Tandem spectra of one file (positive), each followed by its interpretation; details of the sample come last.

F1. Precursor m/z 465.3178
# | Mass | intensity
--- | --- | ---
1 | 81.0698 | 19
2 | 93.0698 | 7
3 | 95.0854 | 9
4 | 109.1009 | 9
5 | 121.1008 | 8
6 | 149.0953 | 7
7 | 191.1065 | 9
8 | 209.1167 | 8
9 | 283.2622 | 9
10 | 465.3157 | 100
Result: Best ion formula, uncertain: C25H46NaO6+. Another ion of the same compound would help confirm this. RT 8.4 min.
Fragment ions: 81.0698 = C6H9+ | 93.0698 = C7H9+ | 95.0854 = C7H11+ | 109.1009 = C8H13+ | 149.0953 = C10H13O+ | 191.1065 = C12H15O2+ | 209.1167 = C12H17O3+ | 283.2622 = C18H35O2+ | 465.3157 = C25H46NaO6+ (precursor)

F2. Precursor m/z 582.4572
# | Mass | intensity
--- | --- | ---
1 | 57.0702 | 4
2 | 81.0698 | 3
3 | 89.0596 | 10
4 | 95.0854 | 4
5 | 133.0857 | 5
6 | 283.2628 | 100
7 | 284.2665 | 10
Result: Likely CCCCCCCCCCCCCCCC(=O)OCCOCCOCCOCCOCCOCCOCCO or a close isomer (C30H60O9, [M+NH4]+). RT 8.4 min.
Fragment ions: 57.0702 = C4H9+ | 89.0596 = C4H9O2+ | 133.0857 = C6H13O3+ | 283.2628 = C18H35O2+
Ranked candidates for C30H60O9 [M+NH4]+: CCCCCCCCCCCCCCCC(=O)OCCOCCOCCOCCOCCOCCOCCO, p=0.70 | not listed, p=0.30

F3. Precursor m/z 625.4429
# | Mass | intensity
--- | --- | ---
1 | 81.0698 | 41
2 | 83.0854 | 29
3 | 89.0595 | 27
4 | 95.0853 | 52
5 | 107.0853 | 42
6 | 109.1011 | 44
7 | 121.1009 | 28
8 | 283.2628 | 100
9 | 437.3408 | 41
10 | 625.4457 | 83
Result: Best ion formula, uncertain: C39H61O6+. This scan alone may not settle the call. RT 8.4 min.
Fragment ions: 81.0698 = C6H9+ | 83.0854 = C6H11+ | 95.0853 = C7H11+ | 107.0853 = C8H11+ | 109.1011 = C8H13+ | 283.2628 = C18H35O2+ | 437.3408 = C30H45O2+ | 625.4457 = C39H61O6+ (precursor)

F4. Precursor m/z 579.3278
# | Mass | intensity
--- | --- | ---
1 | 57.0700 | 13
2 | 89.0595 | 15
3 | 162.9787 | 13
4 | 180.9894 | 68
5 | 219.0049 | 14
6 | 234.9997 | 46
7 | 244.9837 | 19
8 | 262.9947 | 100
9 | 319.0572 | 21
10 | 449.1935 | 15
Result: C28H52O10P+; most likely C28H51O10P as [M+H]+. No structure assigned. RT 8.4 min.
Fragment ions: 57.0700 = C4H9+ | 89.0595 = C4H9O2+ | 162.9787 = C4H4O5P+ | 180.9894 = C4H6O6P+ | 219.0049 = C7H8O6P+ | 234.9997 = C7H8O7P+ | 244.9837 = C8H6O7P+ | 262.9947 = C8H8O8P+ | 449.1935 = C20H34O9P+
Ranked candidates for C28H51O10P [M+H]+: CCCCOC(=O)CC(C(=O)OCCCC)P(=O)(OCCCC)C(CC(=O)OCCCC)C(=O)OCCCC (in silico), p=0.18 | not listed, p=0.82

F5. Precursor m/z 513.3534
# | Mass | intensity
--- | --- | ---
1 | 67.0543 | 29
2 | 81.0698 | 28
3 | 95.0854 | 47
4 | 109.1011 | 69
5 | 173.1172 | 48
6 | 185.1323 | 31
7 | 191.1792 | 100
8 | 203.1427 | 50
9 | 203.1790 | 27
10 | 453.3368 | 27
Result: Fragments with one fitting formula: 173.1172 C9H17O3+, 109.1011 C8H13+, 95.0854 C7H11+, 81.0698 C6H9+, 67.0543 C5H7+. Formula candidates: C27H49N2O7+ (91% of fragment height); C30H50NaO5+ (96% of fragment height); C25H54O8P+ (91% of fragment height). RT 8.4 min.

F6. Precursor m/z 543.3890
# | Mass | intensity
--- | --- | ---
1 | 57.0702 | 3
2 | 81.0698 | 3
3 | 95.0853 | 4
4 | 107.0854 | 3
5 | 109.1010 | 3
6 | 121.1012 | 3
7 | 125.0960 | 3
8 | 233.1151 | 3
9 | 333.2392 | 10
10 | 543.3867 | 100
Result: Fragments with one fitting formula: 109.1010 C8H13+, 107.0854 C8H11+, 95.0853 C7H11+, 81.0698 C6H9+, 57.0702 C4H9+. RT 8.4 min.

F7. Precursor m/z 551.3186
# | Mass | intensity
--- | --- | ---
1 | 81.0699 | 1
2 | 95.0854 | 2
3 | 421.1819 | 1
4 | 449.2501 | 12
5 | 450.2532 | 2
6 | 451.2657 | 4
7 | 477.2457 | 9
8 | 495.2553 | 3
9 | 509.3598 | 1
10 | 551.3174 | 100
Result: Best ion formula, uncertain: C28H48NaO9+. RT 8.4 min.
Fragment ions: 81.0699 = C6H9+ | 95.0854 = C7H11+ | 421.1819 = C20H30NaO8+ | 449.2501 = C23H38NaO7+ | 451.2657 = C23H40NaO7+ | 477.2457 = C24H38NaO8+ (C4H10O lost) | 495.2553 = C24H40NaO9+ (C4H8 lost) | 551.3174 = C28H48NaO9+ (precursor)

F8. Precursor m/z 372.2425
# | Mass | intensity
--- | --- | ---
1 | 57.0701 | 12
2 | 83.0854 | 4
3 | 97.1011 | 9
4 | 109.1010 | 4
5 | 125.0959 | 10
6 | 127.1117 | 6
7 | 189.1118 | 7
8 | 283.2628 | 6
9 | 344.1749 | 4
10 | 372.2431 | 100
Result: Fragments with one fitting formula: 127.1117 C8H15O+, 109.1010 C8H13+, 97.1011 C7H13+, 83.0854 C6H11+, 57.0701 C4H9+. RT 8.4 min.

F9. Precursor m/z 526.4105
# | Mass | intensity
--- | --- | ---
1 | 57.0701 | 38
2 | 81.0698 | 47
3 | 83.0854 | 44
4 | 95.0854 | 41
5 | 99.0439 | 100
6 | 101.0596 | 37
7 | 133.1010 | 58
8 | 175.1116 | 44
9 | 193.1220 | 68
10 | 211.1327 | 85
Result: C30H56NO6+; most likely C30H52O6 as [M+NH4]+. No structure assigned. RT 8.4 min.
Fragment ions: 57.0701 = C4H9+ | 81.0698 = C6H9+ | 83.0854 = C6H11+ | 95.0854 = C7H11+ | 99.0439 = C5H7O2+ | 101.0596 = C5H9O2+ | 133.1010 = C10H13+ | 175.1116 = C12H15O+ | 193.1220 = C12H17O2+ | 211.1327 = C12H19O3+

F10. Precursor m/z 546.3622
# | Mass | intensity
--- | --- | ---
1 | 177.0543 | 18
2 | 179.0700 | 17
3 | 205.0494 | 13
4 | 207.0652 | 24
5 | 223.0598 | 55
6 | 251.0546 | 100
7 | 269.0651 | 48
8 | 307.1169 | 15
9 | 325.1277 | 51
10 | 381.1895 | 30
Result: C28H52NO9+; most likely C28H48O9 as [M+NH4]+. No structure assigned. RT 8.4 min.
Fragment ions: 177.0543 = C10H9O3+ | 179.0700 = C10H11O3+ | 205.0494 = C11H9O4+ | 207.0652 = C11H11O4+ | 223.0598 = C11H11O5+ | 251.0546 = C12H11O6+ | 269.0651 = C12H13O7+

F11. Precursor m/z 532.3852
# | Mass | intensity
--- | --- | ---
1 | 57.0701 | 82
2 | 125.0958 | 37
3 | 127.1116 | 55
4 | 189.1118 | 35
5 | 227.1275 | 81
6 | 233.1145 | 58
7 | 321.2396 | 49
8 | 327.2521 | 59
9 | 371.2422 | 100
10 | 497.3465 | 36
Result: Best ion formula, uncertain: C28H54NO8+. RT 8.4 min.
Fragment ions: 57.0701 = C4H9+ | 127.1116 = C8H15O+ | 189.1118 = C9H17O4+ | 227.1275 = C12H19O4+ | 327.2521 = C19H35O4+ | 371.2422 = C20H35O6+ | 497.3465 = C28H49O7+ (H2O + NH3 lost)

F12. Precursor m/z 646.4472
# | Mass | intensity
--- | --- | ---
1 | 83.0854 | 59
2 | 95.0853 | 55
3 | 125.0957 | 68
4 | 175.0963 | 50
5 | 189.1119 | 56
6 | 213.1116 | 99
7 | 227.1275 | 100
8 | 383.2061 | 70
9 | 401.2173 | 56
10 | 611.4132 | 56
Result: Fragments with one fitting formula: 95.0853 C7H11+, 83.0854 C6H11+. RT 8.4 min.

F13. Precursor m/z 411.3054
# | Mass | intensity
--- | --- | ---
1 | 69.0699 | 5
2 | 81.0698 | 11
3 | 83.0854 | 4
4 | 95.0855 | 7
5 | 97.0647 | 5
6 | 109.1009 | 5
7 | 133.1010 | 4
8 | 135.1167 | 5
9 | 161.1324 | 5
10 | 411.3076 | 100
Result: Fragments with one fitting formula: 161.1324 C12H17+, 135.1167 C10H15+, 133.1010 C10H13+, 109.1009 C8H13+, 97.0647 C6H9O+, 95.0855 C7H11+, 83.0854 C6H11+, 81.0698 C6H9+, 69.0699 C5H9+. Formula candidates: C19H43N2O7+ (96% of fragment height). RT 8.4 min.

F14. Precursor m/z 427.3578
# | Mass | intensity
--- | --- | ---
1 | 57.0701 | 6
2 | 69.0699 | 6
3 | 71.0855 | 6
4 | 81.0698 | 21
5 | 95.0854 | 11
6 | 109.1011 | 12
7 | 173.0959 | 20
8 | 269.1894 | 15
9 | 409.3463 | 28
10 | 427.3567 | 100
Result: Ion formula C29H47O2+; adduct and structure open. This scan alone may not settle the call. RT 8.5 min.
Fragment ions: 57.0701 = C4H9+ | 69.0699 = C5H9+ | 71.0855 = C5H11+ | 81.0698 = C6H9+ | 95.0854 = C7H11+ | 109.1011 = C8H13+ | 173.0959 = C12H13O+ | 269.1894 = C19H25O+ | 409.3463 = C29H45O+ (H2O lost) | 427.3567 = C29H47O2+ (precursor)

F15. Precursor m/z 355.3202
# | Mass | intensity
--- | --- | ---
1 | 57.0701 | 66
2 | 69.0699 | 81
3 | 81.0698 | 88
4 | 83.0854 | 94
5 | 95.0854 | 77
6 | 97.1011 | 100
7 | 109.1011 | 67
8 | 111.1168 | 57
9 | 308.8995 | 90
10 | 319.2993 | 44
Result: C22H43O3+; most likely C22H42O3 as [M+H]+. No structure assigned. RT 8.5 min.
Fragment ions: 57.0701 = C4H9+ | 69.0699 = C5H9+ | 81.0698 = C6H9+ | 83.0854 = C6H11+ | 95.0854 = C7H11+ | 97.1011 = C7H13+ | 109.1011 = C8H13+ | 111.1168 = C8H15+ | 319.2993 = C22H39O+ (2 H2O lost)

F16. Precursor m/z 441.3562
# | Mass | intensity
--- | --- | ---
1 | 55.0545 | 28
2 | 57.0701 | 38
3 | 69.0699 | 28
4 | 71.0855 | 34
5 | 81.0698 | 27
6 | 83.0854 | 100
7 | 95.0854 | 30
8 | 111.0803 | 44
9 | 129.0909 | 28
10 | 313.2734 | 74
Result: Formula candidates: C26H49O5+ (97% of fragment height). If right, neutral C26H48O5, [M+H]+. Assuming C26H49O5+: peaks explained: 313.2734 C19H37O3+, 129.0909 C7H13O2+, 111.0803 C7H11O+, 95.0854 C7H11+, 83.0854 C6H11+, 81.0698 C6H9+, 71.0855 C5H11+, 69.0699 C5H9+, 57.0701 C4H9+, 55.0545 C4H7+. RT 8.5 min.

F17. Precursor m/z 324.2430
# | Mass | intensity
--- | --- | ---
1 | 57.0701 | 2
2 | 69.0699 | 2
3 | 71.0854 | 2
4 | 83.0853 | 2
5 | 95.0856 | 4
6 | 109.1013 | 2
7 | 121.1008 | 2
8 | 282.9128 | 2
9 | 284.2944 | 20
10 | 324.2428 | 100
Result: Best ion formula, uncertain: C21H30N3+. RT 8.5 min.

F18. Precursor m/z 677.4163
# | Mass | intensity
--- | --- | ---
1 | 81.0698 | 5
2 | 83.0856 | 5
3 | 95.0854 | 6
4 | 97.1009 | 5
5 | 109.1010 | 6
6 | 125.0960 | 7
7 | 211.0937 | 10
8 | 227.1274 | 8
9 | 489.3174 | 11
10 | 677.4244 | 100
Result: Fragments with one fitting formula: 109.1010 C8H13+, 97.1009 C7H13+, 95.0854 C7H11+, 83.0856 C6H11+, 81.0698 C6H9+. RT 8.5 min.

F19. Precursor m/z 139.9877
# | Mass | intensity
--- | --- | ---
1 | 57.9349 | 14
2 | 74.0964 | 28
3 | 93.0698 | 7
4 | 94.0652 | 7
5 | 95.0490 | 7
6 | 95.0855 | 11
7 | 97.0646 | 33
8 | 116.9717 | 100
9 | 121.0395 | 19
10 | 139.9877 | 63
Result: Likely inorganic or metal-containing ion. This scan alone may not settle the call. RT 8.5 min.

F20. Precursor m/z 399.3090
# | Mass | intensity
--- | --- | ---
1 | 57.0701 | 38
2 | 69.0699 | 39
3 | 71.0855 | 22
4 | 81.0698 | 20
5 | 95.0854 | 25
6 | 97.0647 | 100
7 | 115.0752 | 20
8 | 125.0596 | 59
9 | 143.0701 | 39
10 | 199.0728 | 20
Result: Best ion formula, uncertain: C23H43O5+. RT 8.5 min.
Fragment ions: 57.0701 = C4H9+ | 69.0699 = C5H9+ | 71.0855 = C5H11+ | 81.0698 = C6H9+ | 95.0854 = C7H11+ | 97.0647 = C6H9O+ | 115.0752 = C6H11O2+ | 125.0596 = C7H9O2+ | 143.0701 = C7H11O3+

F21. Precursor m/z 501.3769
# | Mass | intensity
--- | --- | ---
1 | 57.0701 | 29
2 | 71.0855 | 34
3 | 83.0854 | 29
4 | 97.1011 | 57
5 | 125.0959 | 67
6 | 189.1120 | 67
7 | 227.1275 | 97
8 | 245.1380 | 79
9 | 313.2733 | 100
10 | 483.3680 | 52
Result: Best ion formula, uncertain: C28H53O7+. RT 8.5 min.
Fragment ions: 57.0701 = C4H9+ | 71.0855 = C5H11+ | 83.0854 = C6H11+ | 97.1011 = C7H13+ | 189.1120 = C9H17O4+ | 227.1275 = C12H19O4+ | 245.1380 = C12H21O5+ | 313.2733 = C19H37O3+ | 483.3680 = C28H51O6+ (H2O lost)

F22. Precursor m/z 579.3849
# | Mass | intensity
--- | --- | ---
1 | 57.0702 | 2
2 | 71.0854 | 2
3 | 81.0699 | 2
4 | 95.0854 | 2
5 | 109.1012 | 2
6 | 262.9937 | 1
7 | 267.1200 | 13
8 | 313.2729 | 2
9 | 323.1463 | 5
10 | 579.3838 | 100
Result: Best ion formula, uncertain: C31H56NaO8+. RT 8.5 min.
Fragment ions: 57.0702 = C4H9+ | 71.0854 = C5H11+ | 81.0699 = C6H9+ | 95.0854 = C7H11+ | 109.1012 = C8H13+ | 267.1200 = C12H20NaO5+ | 313.2729 = C19H37O3+ | 323.1463 = C15H24NaO6+ | 579.3838 = C31H56NaO8+ (precursor)

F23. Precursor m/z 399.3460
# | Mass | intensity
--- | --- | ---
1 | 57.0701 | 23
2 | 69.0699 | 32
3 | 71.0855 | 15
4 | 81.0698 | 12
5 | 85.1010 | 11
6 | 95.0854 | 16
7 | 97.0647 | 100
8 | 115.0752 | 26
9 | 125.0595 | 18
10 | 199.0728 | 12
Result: C24H47O4+; most likely C24H46O4 as [M+H]+. No structure assigned. RT 8.5 min.
Fragment ions: 57.0701 = C4H9+ | 69.0699 = C5H9+ | 71.0855 = C5H11+ | 81.0698 = C6H9+ | 85.1010 = C6H13+ | 95.0854 = C7H11+ | 97.0647 = C6H9O+ | 115.0752 = C6H11O2+ | 125.0595 = C7H9O2+

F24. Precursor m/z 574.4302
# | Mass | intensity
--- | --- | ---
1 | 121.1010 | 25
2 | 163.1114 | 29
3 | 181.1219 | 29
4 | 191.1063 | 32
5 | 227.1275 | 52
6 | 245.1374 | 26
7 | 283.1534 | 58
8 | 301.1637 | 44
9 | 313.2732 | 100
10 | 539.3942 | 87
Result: Best ion formula, uncertain: C31H60NO8+. RT 8.5 min.
Fragment ions: 163.1114 = C11H15O+ | 181.1219 = C11H17O2+ | 191.1063 = C12H15O2+ | 227.1275 = C12H19O4+ | 245.1374 = C12H21O5+ | 283.1534 = C15H23O5+ | 301.1637 = C15H25O6+ | 313.2732 = C19H37O3+ | 539.3942 = C31H55O7+ (H2O + NH3 lost)

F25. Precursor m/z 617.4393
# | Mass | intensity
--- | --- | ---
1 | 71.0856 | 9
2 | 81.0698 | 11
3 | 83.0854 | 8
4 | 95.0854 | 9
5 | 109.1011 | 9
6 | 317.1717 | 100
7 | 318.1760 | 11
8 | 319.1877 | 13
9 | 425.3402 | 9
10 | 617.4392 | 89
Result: Fragments with one fitting formula: 109.1011 C8H13+, 95.0854 C7H11+, 83.0854 C6H11+, 81.0698 C6H9+, 71.0856 C5H11+. RT 8.6 min.

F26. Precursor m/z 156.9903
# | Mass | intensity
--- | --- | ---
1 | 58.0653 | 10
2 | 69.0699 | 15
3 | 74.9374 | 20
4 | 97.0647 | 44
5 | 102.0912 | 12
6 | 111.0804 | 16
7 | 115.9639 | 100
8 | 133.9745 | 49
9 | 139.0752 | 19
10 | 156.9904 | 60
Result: Likely inorganic or metal-containing ion. This scan alone may not settle the call. RT 8.6 min.

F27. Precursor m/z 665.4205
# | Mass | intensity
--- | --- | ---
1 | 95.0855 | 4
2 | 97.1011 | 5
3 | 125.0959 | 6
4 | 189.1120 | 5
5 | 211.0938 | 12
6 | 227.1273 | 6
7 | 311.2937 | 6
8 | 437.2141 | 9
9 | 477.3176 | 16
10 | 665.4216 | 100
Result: Best ion formula, uncertain: C35H62NaO10+. RT 8.6 min.
Fragment ions: 95.0855 = C7H11+ | 97.1011 = C7H13+ | 189.1120 = C9H17O4+ | 211.0938 = C9H16NaO4+ | 227.1273 = C12H19O4+ | 311.2937 = C20H39O2+ | 437.2141 = C21H34NaO8+ | 477.3176 = C26H46NaO6+ | 665.4216 = C35H62NaO10+ (precursor)

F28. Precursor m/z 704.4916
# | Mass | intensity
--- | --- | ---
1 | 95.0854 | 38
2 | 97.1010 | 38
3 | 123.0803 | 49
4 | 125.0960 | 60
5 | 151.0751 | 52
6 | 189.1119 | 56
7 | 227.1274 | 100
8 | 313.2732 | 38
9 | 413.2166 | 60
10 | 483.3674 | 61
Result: Best ion formula, uncertain: C37H70NO11+. RT 8.6 min.
Fragment ions: 95.0854 = C7H11+ | 97.1010 = C7H13+ | 123.0803 = C8H11O+ | 151.0751 = C9H11O2+ | 189.1119 = C9H17O4+ | 227.1274 = C12H19O4+ | 313.2732 = C19H37O3+ | 483.3674 = C28H51O6+

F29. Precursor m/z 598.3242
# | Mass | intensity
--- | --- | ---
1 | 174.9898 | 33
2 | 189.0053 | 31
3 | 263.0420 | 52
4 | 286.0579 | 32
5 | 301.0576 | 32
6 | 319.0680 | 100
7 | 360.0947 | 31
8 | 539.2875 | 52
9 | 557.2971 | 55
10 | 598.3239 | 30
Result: Not annotated. RT 8.6 min.

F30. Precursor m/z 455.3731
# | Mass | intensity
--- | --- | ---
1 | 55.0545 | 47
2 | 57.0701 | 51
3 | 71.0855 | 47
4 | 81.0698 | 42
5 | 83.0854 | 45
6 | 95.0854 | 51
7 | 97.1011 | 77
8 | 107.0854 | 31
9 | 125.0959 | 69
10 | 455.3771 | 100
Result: Formula candidates: C27H51O5+ (95% of fragment height). If right, neutral C27H50O5, [M+H]+. Assuming C27H51O5+: fragments: 107.0854 C8H11+, 97.1011 C7H13+, 95.0854 C7H11+, 83.0854 C6H11+, 81.0698 C6H9+, 71.0855 C5H11+, 57.0701 C4H9+, 55.0545 C4H7+. RT 8.6 min.

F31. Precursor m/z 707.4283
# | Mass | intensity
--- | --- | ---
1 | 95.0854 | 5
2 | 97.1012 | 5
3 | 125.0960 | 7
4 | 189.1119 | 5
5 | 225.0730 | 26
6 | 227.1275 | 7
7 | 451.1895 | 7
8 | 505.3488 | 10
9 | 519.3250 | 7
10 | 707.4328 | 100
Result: Fragments with one fitting formula: 97.1012 C7H13+, 95.0854 C7H11+. RT 8.6 min.

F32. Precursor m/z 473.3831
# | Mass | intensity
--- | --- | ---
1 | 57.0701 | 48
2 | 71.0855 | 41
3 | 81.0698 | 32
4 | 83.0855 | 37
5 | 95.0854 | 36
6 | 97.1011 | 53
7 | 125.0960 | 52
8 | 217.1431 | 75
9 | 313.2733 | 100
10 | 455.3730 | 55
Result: Best ion formula, uncertain: C27H53O6+. RT 8.6 min.
Fragment ions: 57.0701 = C4H9+ | 71.0855 = C5H11+ | 81.0698 = C6H9+ | 83.0855 = C6H11+ | 95.0854 = C7H11+ | 97.1011 = C7H13+ | 217.1431 = C11H21O4+ | 313.2733 = C19H37O3+ | 455.3730 = C27H51O5+ (H2O lost)

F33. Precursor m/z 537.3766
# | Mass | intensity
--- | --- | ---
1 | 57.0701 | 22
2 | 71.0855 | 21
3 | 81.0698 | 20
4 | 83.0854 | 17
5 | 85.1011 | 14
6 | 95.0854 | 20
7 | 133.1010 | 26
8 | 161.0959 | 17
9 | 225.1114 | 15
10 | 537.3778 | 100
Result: Best ion formula, uncertain: C29H54NaO7+. RT 8.6 min.
Fragment ions: 57.0701 = C4H9+ | 71.0855 = C5H11+ | 81.0698 = C6H9+ | 83.0854 = C6H11+ | 85.1011 = C6H13+ | 95.0854 = C7H11+ | 133.1010 = C10H13+ | 161.0959 = C11H13O+ | 225.1114 = C12H17O4+ | 537.3778 = C29H54NaO7+ (precursor)

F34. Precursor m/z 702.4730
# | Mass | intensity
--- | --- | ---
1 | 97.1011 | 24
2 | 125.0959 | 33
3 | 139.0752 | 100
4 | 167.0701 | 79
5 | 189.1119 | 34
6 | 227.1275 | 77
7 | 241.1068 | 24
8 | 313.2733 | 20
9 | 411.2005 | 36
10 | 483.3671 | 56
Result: Fragments with one fitting formula: 167.0701 C9H11O3+, 139.0752 C8H11O2+, 97.1011 C7H13+. Formula candidates: C36H68N3O8S+ (100% of fragment height). RT 8.6 min.

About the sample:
Source given for the study: built environment
Acquired on: Q Exactive
Method: C18 positive ESI Q Exactive Plus
Extract: 50% ethanol
Dataset: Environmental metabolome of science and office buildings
Keywords: built environment
